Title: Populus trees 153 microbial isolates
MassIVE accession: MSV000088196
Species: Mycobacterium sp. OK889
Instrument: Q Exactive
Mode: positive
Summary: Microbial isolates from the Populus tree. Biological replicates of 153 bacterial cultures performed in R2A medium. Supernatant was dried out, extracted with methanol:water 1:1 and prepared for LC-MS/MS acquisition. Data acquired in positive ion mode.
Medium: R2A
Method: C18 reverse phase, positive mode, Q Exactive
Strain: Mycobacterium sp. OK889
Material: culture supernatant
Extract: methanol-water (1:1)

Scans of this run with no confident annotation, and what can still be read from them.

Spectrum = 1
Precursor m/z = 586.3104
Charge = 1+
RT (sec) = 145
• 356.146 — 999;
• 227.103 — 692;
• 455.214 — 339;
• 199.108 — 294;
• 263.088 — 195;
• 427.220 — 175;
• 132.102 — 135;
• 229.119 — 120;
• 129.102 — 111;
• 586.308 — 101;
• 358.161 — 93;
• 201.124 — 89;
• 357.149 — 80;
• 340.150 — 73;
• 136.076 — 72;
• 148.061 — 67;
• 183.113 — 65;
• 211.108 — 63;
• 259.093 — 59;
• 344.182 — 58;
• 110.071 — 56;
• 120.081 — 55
C26H44N5O10+; most likely C26H43N5O10 as [M+H]+. No structure assigned. Estimated probability 0.86.
Annotated peaks: m/z 110.071 C5H8N3+; m/z 132.102 C6H14NO2+; m/z 148.061 C5H10NO4+; m/z 183.113 C9H15N2O2+; m/z 199.108 C9H15N2O3+; m/z 201.124 C9H17N2O3+; m/z 211.108 C10H15N2O3+; m/z 227.103 C10H15N2O4+; m/z 229.119 C10H17N2O4+; m/z 259.093 C10H15N2O6+; m/z 263.088 C9H15N2O7+; m/z 340.150 C15H22N3O6+; m/z 344.182 C15H26N3O6+; m/z 356.146 C15H22N3O7+; m/z 358.161 C15H24N3O7+; m/z 427.220 C19H31N4O7+ (loss of C7H13NO3); m/z 455.214 C20H31N4O8+ (loss of C6H13NO2); m/z 586.308 C26H44N5O10+ (precursor)

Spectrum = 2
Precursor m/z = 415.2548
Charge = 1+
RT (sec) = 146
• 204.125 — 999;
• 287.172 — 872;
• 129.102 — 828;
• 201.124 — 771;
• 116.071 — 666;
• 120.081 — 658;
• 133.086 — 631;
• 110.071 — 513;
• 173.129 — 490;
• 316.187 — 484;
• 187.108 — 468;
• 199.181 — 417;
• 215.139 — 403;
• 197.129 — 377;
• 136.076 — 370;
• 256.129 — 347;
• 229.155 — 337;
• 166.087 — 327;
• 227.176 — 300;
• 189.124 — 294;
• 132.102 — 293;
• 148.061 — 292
C19H35N4O6+; most likely C19H34N4O6 as [M+H]+. No structure assigned. This scan alone may not settle the call. Estimated probability 0.80.
Annotated peaks: m/z 110.071 C5H8N3+; m/z 116.071 C5H10NO2+; m/z 132.102 C6H14NO2+; m/z 133.086 C6H13O3+; m/z 148.061 C5H10NO4+; m/z 166.087 C9H12NO2+; m/z 173.129 C8H17N2O2+; m/z 187.108 C8H15N2O3+; m/z 189.124 C8H17N2O3+; m/z 197.129 C10H17N2O2+; m/z 199.181 C11H23N2O+; m/z 201.124 C9H17N2O3+; m/z 215.139 C10H19N2O3+; m/z 227.176 C12H23N2O2+ (loss of C7H12N2O4); m/z 229.155 C11H21N2O3+ (loss of C8H14N2O3); m/z 256.129 C11H18N3O4+ (loss of C8H17NO2); m/z 287.172 C12H23N4O4+ (loss of C7H12O2); m/z 316.187 C14H26N3O5+ (loss of C5H9NO)

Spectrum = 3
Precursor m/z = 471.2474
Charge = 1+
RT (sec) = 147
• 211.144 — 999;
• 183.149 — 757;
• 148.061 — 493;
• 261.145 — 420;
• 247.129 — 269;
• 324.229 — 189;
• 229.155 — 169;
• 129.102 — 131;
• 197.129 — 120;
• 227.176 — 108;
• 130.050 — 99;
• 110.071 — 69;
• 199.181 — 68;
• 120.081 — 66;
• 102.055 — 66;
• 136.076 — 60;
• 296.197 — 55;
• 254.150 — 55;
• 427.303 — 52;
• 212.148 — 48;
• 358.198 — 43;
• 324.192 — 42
C21H35N4O8+; most likely C21H34N4O8 as [M+H]+. No structure assigned. Estimated probability 0.87.
Annotated peaks: m/z 102.055 C4H8NO2+; m/z 110.071 C5H8N3+; m/z 130.050 C5H8NO3+; m/z 148.061 C5H10NO4+; m/z 183.149 C10H19N2O+; m/z 197.129 C10H17N2O2+; m/z 199.181 C11H23N2O+; m/z 211.144 C11H19N2O2+; m/z 227.176 C12H23N2O2+; m/z 229.155 C11H21N2O3+; m/z 247.129 C10H19N2O5+; m/z 254.150 C12H20N3O3+; m/z 261.145 C11H21N2O5+; m/z 296.197 C15H26N3O3+ (loss of C6H9NO5); m/z 324.192 C16H26N3O4+ (loss of C5H9NO4); m/z 324.229 C17H30N3O3+ (loss of C4H5NO5); m/z 358.198 C16H28N3O6+ (loss of C5H7NO2)

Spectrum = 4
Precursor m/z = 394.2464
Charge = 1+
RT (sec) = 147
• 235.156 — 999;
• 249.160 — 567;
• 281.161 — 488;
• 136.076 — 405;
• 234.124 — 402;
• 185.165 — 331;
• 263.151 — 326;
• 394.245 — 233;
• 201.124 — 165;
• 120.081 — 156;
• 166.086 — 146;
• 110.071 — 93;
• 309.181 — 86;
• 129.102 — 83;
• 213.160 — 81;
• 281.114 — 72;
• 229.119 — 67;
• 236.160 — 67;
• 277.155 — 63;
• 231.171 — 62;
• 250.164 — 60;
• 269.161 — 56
Low-mass fragments fit 110.071 C5H8N3+. Candidate ion formulas, none certain: C19H32N5O4+ 0.45. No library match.

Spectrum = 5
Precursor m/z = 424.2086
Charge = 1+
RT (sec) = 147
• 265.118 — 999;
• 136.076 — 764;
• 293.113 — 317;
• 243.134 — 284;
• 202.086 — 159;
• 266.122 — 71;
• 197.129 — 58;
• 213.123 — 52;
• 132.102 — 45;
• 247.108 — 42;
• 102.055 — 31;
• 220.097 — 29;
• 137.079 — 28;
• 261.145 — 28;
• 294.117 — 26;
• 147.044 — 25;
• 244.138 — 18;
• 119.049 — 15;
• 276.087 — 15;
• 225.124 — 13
[M+H]+ of C20H29N3O7; a weak lead is Tyr-Leu-Glu, CC(C)CC(NC(=O)C(N)Cc1ccc(O)cc1)C(=O)NC(CCC(=O)O)C(=O)O or something close to it. Estimated probability 0.51.
Annotated peaks: m/z 132.102 C6H14NO2+; m/z 197.129 C10H17N2O2+; m/z 202.086 C12H12NO2+; m/z 213.123 C10H17N2O3+; m/z 243.134 C11H19N2O4+ (loss of C9H11NO3); m/z 247.108 C13H15N2O3+ (loss of C7H15NO4); m/z 265.118 C13H17N2O4+ (loss of C7H13NO3); m/z 293.113 C14H17N2O5+ (loss of C6H13NO2)

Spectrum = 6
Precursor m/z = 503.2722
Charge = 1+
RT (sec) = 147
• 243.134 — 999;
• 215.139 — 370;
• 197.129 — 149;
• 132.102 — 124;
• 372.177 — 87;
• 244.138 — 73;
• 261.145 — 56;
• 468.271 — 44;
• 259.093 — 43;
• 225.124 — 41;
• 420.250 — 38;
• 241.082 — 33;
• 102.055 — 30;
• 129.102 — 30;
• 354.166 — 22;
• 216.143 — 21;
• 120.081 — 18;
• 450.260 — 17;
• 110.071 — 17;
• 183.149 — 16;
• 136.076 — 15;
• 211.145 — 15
[M+H]+ of C22H38N4O9; a weak lead is CC(C)CC(N)C(=O)NC(CCC(=O)O)C(=O)NC(CCC(=O)O)C(=O)NC(CC(C)C)C(=O)O or something close to it. Likely class: Polypeptides. Estimated probability 0.51.
Annotated peaks: m/z 132.102 C6H14NO2+; m/z 197.129 C10H17N2O2+; m/z 215.139 C10H19N2O3+; m/z 225.124 C11H17N2O3+; m/z 243.134 C11H19N2O4+; m/z 259.093 C10H15N2O6+; m/z 261.145 C11H21N2O5+; m/z 372.177 C16H26N3O7+ (loss of C6H13NO2)
Chance of each structure for C22H38N4O9 [M+H]+: 0.16 CC(C)CC(N)C(=O)NC(CCC(=O)O)C(=O)NC(CCC(=O)O)C(=O)NC(CC(C)C)C(=O)O; 0.84 something else

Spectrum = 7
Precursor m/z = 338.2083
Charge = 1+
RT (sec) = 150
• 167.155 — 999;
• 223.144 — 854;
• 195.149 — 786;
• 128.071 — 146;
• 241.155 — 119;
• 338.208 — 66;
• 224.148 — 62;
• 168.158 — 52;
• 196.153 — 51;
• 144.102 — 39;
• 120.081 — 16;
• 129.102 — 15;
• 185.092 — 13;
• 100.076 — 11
C17H28N3O4+; most likely C17H27N3O4 as [M+H]+. No structure assigned. Likely class: Carboxylic acids and derivatives. Estimated probability 0.89.
Annotated peaks: m/z 128.071 C6H10NO2+; m/z 167.155 C10H19N2+ (loss of C7H9NO4); m/z 195.149 C11H19N2O+ (loss of C6H9NO3); m/z 223.144 C12H19N2O2+ (loss of C5H9NO2); m/z 241.155 C12H21N2O3+ (loss of C5H7NO); m/z 338.208 C17H28N3O4+ (precursor)

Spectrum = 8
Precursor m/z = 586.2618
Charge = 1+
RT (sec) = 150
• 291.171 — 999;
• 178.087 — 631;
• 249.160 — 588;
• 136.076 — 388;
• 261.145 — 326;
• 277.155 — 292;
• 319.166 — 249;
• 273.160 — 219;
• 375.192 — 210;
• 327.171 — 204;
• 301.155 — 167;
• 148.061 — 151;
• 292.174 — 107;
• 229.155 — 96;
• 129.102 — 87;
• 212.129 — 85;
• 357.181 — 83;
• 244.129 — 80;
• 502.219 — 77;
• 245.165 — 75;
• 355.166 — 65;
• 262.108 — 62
Tentative composition C26H40N3O12+. Estimated probability 0.55.
Annotated peaks: m/z 148.061 C5H10NO4+; m/z 178.087 C10H12NO2+; m/z 212.129 C11H18NO3+; m/z 229.155 C11H21N2O3+; m/z 244.129 C10H18N3O4+; m/z 245.165 C15H21N2O+; m/z 249.160 C14H21N2O2+; m/z 261.145 C11H21N2O5+; m/z 262.108 C14H16NO4+; m/z 273.160 C16H21N2O2+; m/z 277.155 C15H21N2O3+; m/z 291.171 C16H23N2O3+; m/z 301.155 C17H21N2O3+; m/z 319.166 C17H23N2O4+; m/z 327.171 C19H23N2O3+; m/z 357.181 C20H25N2O4+; m/z 375.192 C20H27N2O5+; m/z 502.219 C25H32N3O8+ (loss of CH8O4)

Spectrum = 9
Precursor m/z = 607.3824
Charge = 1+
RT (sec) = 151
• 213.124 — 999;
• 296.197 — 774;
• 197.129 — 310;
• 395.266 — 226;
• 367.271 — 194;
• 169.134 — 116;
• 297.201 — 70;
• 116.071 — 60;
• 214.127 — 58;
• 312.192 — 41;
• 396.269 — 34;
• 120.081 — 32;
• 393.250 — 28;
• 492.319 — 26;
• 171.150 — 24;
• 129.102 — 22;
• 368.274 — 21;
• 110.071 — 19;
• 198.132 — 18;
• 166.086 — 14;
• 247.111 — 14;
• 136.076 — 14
[M+H]+ of C30H50N6O7; a weak lead is CC(C)C(NC(=O)C1CCCN1)C(=O)NC(C(=O)NC(C(=O)N1CCCC1C(=O)N1CCCC1C(=O)O)C(C)C)C(C)C or something close to it. Likely class: Polypeptides. Estimated probability 0.65.
Annotated peaks: m/z 116.071 C5H10NO2+; m/z 169.134 C9H17N2O+; m/z 197.129 C10H17N2O2+; m/z 213.124 C10H17N2O3+; m/z 296.197 C15H26N3O3+; m/z 312.192 C15H26N3O4+; m/z 395.266 C20H35N4O4+
Chance of each structure for C30H50N6O7 [M+H]+: 0.65 CC(C)C(NC(=O)C1CCCN1)C(=O)NC(C(=O)NC(C(=O)N1CCCC1C(=O)N1CCCC1C(=O)O)C(C)C)C(C)C; 0.04 CC(C)C(N)C(=O)N1CCCC1C(=O)NC(C(=O)NC(C(=O)N1CCCC1C(=O)N1CCCC1C(=O)O)C(C)C)C(C)C (in silico); 0.31 something else

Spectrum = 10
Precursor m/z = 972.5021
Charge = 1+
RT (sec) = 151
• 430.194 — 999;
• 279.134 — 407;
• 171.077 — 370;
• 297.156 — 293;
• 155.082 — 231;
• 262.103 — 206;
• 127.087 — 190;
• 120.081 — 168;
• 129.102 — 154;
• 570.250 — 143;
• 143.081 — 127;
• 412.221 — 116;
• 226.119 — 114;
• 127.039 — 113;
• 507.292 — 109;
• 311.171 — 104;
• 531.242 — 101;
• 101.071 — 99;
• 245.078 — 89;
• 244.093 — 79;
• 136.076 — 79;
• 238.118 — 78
Low-mass fragments fit 171.077 C7H11N2O3+, 155.082 C7H11N2O2+, 143.081 C6H11N2O2+, 127.087 C6H11N2O+, 127.039 C6H7O3+, 101.071 C4H9N2O+. No confident formula. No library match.

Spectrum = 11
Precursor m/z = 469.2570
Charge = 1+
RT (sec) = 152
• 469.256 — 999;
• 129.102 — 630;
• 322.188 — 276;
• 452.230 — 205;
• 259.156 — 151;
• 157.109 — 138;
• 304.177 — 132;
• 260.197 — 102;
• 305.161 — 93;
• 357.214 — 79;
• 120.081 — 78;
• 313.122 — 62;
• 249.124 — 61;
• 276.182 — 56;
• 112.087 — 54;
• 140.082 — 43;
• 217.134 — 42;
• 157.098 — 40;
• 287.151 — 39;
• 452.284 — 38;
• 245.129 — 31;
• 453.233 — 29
[M+H]+ of C24H32N6O4; a weak lead is Arg-Phe-Phe, NC(N)=NCCCC(N)C(=O)NC(Cc1ccccc1)C(=O)NC(Cc1ccccc1)C(=O)O or something close to it. Estimated probability 0.52.
Annotated peaks: m/z 112.087 C5H10N3+; m/z 140.082 C6H10N3O+; m/z 157.098 C7H13N2O2+; m/z 157.109 C6H13N4O+; m/z 217.134 C13H17N2O+; m/z 245.129 C14H17N2O2+; m/z 249.124 C13H17N2O3+; m/z 259.156 C14H19N4O+; m/z 260.197 C12H26N3O3+; m/z 276.182 C14H22N5O+ (loss of C10H11NO3); m/z 287.151 C15H19N4O2+ (loss of C9H14N2O2); m/z 304.177 C15H22N5O2+ (loss of C9H11NO2); m/z 305.161 C15H21N4O3+ (loss of C9H12N2O); m/z 322.188 C15H24N5O3+ (loss of C9H9NO); m/z 452.230 C24H30N5O4+ (loss of NH3); m/z 469.256 C24H33N6O4+ (precursor)
Chance of each structure for C24H32N6O4 [M+H]+: 0.39 Arg-Phe-Phe, NC(N)=NCCCC(N)C(=O)NC(Cc1ccccc1)C(=O)NC(Cc1ccccc1)C(=O)O; 0.05 Phe-Arg-Phe, NC(N)=NCCCC(NC(=O)C(N)Cc1ccccc1)C(=O)NC(Cc1ccccc1)C(=O)O; 0.56 something else

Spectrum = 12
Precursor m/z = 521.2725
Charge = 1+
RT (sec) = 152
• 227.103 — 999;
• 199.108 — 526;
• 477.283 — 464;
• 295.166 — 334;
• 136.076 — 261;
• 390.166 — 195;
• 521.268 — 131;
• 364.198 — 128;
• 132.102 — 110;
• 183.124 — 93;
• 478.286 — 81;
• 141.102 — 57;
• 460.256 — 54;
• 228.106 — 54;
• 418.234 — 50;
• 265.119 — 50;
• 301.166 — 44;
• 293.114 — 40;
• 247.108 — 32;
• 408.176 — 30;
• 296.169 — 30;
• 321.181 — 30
Tentative composition C24H37N6O7+. Estimated probability 0.52.
Annotated peaks: m/z 132.102 C6H14NO2+; m/z 141.102 C7H13N2O+; m/z 183.124 C8H15N4O+; m/z 199.108 C9H15N2O3+; m/z 227.103 C10H15N2O4+; m/z 265.119 C13H17N2O4+; m/z 293.114 C14H17N2O5+; m/z 295.166 C15H23N2O4+; m/z 301.166 C16H21N4O2+; m/z 364.198 C17H26N5O4+ (loss of C7H11NO3); m/z 390.166 C19H24N3O6+ (loss of C5H13N3O); m/z 418.234 C22H32N3O5+ (loss of C2H5N3O2); m/z 460.256 C23H34N5O5+ (loss of CH3NO2); m/z 477.283 C23H37N6O5+ (loss of CO2); m/z 521.268 C24H37N6O7+ (precursor)

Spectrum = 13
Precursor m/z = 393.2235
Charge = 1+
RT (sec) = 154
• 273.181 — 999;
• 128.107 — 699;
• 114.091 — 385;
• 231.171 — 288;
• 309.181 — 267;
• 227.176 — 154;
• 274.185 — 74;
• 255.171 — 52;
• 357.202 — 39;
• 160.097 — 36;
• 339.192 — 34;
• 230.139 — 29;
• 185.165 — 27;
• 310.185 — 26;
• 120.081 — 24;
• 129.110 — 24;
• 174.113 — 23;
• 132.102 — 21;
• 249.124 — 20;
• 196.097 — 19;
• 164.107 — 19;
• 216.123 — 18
Tentative composition C17H33N2O8+. Estimated probability 0.55.
Annotated peaks: m/z 114.091 C6H12NO+; m/z 128.107 C7H14NO+; m/z 227.176 C12H23N2O2+ (loss of C5H10O6); m/z 231.171 C11H23N2O3+ (loss of C6H10O5); m/z 255.171 C13H23N2O3+ (loss of C4H10O5); m/z 273.181 C13H25N2O4+ (loss of C4H8O4); m/z 309.181 C16H25N2O4+ (loss of CH8O4)

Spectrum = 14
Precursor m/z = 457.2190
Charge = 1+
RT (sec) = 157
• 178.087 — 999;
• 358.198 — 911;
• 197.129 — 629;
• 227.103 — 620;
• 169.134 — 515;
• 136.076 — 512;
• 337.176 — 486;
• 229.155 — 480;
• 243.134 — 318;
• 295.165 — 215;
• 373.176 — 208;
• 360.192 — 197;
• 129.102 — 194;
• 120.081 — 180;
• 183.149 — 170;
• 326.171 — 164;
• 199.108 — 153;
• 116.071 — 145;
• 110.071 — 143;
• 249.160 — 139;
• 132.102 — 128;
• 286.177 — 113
C21H33N2O9+; most likely C21H32N2O9 as [M+H]+. No structure assigned. This scan alone may not settle the call. Estimated probability 0.72.
Annotated peaks: m/z 116.071 C5H10NO2+; m/z 132.102 C6H14NO2+; m/z 169.134 C9H17N2O+; m/z 178.087 C10H12NO2+; m/z 183.149 C10H19N2O+; m/z 197.129 C10H17N2O2+; m/z 199.108 C9H15N2O3+; m/z 227.103 C10H15N2O4+; m/z 229.155 C11H21N2O3+; m/z 243.134 C11H19N2O4+; m/z 249.160 C14H21N2O2+; m/z 295.165 C15H23N2O4+ (loss of C6H10O5); m/z 337.176 C17H25N2O5+ (loss of C4H8O4); m/z 358.198 C18H30O7+•; m/z 373.176 C20H25N2O5+ (loss of CH8O4)

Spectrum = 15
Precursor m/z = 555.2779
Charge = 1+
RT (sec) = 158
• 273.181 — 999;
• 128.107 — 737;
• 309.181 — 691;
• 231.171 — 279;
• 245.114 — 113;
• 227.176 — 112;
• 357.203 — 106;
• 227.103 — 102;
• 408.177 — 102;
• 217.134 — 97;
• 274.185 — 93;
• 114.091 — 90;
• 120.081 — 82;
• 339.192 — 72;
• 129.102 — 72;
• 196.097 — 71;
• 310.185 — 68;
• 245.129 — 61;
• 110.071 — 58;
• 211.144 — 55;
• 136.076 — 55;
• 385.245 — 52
Low-mass fragments fit 128.107 C7H14NO+, 114.091 C6H12NO+, 110.071 C5H8N3+. Candidate ion formulas, none certain: C24H39N6O9+ 0.15. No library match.

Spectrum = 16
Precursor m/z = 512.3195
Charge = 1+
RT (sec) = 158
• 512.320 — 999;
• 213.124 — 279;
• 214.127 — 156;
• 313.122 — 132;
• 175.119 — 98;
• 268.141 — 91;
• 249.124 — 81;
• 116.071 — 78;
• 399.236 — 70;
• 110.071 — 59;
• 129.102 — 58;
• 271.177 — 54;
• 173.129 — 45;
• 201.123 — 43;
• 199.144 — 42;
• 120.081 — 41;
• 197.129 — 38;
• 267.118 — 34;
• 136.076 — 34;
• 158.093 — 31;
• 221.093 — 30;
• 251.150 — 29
C23H42N7O6+; most likely C23H41N7O6 as [M+H]+. No structure assigned. Estimated probability 0.78.
Annotated peaks: m/z 110.071 C5H8N3+; m/z 116.071 C5H10NO2+; m/z 158.093 C6H12N3O2+; m/z 173.129 C8H17N2O2+; m/z 175.119 C6H15N4O2+; m/z 197.129 C10H17N2O2+; m/z 199.144 C10H19N2O2+; m/z 201.123 C9H17N2O3+; m/z 213.124 C10H17N2O3+; m/z 221.093 C11H13N2O3+; m/z 249.124 C13H17N2O3+; m/z 251.150 C12H19N4O2+; m/z 268.141 C11H18N5O3+; m/z 271.177 C12H23N4O3+; m/z 399.236 C17H31N6O5+ (loss of C6H11NO); m/z 512.320 C23H42N7O6+ (precursor)

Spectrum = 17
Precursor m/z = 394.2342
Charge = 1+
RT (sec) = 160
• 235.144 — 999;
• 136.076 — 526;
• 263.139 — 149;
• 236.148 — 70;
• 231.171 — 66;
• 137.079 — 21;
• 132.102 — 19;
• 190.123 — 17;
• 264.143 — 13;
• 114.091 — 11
[M+H]+ of C20H31N3O5; a weak lead is Tyr-Val-Ile, CCC(C)C(NC(=O)C(NC(=O)C(N)Cc1ccc(O)cc1)C(C)C)C(=O)O or something close to it. Estimated probability 0.52.
Annotated peaks: m/z 231.171 C11H23N2O3+ (loss of C9H9NO2); m/z 235.144 C13H19N2O2+ (loss of C7H13NO3); m/z 263.139 C14H19N2O3+ (loss of C6H13NO2)
Chance of each structure for C20H31N3O5 [M+H]+: 0.11 Tyr-Val-Leu, CC(C)CC(NC(=O)C(NC(=O)C(N)Cc1ccc(O)cc1)C(C)C)C(=O)O; 0.07 Tyr-Val-Ile, CCC(C)C(NC(=O)C(NC(=O)C(N)Cc1ccc(O)cc1)C(C)C)C(=O)O; 0.82 something else

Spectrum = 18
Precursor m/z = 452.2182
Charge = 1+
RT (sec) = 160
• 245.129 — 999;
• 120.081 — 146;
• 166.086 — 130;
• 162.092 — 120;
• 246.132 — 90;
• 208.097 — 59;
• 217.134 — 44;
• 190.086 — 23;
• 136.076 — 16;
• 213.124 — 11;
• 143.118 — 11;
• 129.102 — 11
Tentative composition C25H30N3O5+. Estimated probability 0.69.
Annotated peaks: m/z 162.092 C10H12NO+; m/z 166.086 C9H12NO2+; m/z 208.097 C11H14NO3+; m/z 217.134 C13H17N2O+; m/z 245.129 C14H17N2O2+

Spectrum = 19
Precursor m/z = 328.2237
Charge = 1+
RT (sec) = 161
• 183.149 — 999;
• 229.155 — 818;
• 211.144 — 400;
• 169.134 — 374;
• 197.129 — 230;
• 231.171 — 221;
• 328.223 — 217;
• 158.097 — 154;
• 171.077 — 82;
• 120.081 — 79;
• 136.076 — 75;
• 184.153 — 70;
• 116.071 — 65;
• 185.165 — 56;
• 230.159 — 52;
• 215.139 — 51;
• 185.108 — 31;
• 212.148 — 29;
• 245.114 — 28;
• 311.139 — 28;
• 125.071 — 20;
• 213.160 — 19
C16H30N3O4+; most likely C16H29N3O4 as [M+H]+. No structure assigned. Estimated probability 0.98.
Annotated peaks: m/z 116.071 C5H10NO2+; m/z 158.097 C11H12N+ (loss of C5H18N2O4); m/z 169.134 C9H17N2O+ (loss of C7H13NO3); m/z 171.077 C7H11N2O3+ (loss of C9H19NO); m/z 183.149 C10H19N2O+ (loss of C6H11NO3); m/z 185.165 C10H21N2O+ (loss of C6H9NO3); m/z 197.129 C10H17N2O2+ (loss of C6H13NO2); m/z 211.144 C11H19N2O2+ (loss of C5H11NO2); m/z 215.139 C10H19N2O3+ (loss of C6H11NO); m/z 229.155 C11H21N2O3+ (loss of C5H9NO); m/z 231.171 C11H23N2O3+ (loss of C5H7NO); m/z 328.223 C16H30N3O4+ (precursor)
Chance of each structure for C16H29N3O4 [M+H]+: 0.19 Diprotin B, CC(C)CC(NC(=O)C1CCCN1C(=O)C(N)C(C)C)C(=O)O; 0.09 CCC(C)C(NC(=O)C1CCCN1C(=O)C(N)C(C)C)C(=O)O; 0.72 something else

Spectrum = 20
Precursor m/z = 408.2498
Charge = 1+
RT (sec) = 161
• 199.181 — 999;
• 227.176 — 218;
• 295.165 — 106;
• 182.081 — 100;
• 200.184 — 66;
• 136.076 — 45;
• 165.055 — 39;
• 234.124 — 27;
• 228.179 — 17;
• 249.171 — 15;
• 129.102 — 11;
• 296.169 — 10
[M+H]+ of C21H33N3O5; a weak lead is Ile-Leu-Tyr, CCC(C)C(N)C(=O)NC(CC(C)C)C(=O)NC(Cc1ccc(O)cc1)C(=O)O or something close to it. Likely class: Polypeptides. Estimated probability 0.52.
Annotated peaks: m/z 182.081 C9H12NO3+; m/z 199.181 C11H23N2O+; m/z 227.176 C12H23N2O2+ (loss of C9H11NO3); m/z 295.165 C15H23N2O4+ (loss of C6H11NO)

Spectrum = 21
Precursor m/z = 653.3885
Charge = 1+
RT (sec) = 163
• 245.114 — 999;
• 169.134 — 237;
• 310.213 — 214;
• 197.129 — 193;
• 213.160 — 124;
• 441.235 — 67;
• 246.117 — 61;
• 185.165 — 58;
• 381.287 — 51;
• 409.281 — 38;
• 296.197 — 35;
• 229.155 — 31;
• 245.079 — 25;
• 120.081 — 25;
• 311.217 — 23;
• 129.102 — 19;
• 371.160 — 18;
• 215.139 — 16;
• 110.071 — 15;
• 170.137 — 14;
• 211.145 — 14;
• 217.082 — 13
[M+H]+ of C31H52N6O9; a weak lead is CC(C)CC(NC(=O)C(N)C(C)C)C(=O)N1CCCC1C(=O)NC(C(=O)N1CCCC1C(=O)NC(CCC(=O)O)C(=O)O)C(C)C or something close to it. Estimated probability 0.57.
Annotated peaks: m/z 169.134 C9H17N2O+; m/z 185.165 C10H21N2O+; m/z 197.129 C10H17N2O2+; m/z 213.160 C11H21N2O2+; m/z 245.114 C10H17N2O5+; m/z 310.213 C16H28N3O3+; m/z 441.235 C20H33N4O7+
Chance of each structure for C31H52N6O9 [M+H]+: 0.57 CC(C)CC(NC(=O)C(N)C(C)C)C(=O)N1CCCC1C(=O)NC(C(=O)N1CCCC1C(=O)NC(CCC(=O)O)C(=O)O)C(C)C; 0.43 something else

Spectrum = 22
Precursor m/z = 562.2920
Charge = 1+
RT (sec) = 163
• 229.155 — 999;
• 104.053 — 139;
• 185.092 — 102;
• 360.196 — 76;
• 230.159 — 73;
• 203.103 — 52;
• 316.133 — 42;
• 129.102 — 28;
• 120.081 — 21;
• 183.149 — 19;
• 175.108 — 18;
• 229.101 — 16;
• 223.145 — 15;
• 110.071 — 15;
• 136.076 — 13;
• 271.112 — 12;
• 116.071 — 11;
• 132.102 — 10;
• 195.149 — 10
C24H44N5O8S+; most likely C24H43N5O8S as [M+H]+. No structure assigned. Estimated probability 0.90.
Annotated peaks: m/z 104.053 C4H10NS+; m/z 185.092 C8H13N2O3+; m/z 203.103 C8H15N2O4+; m/z 229.155 C11H21N2O3+; m/z 316.133 C13H22N3O4S+; m/z 360.196 C16H30N3O4S+
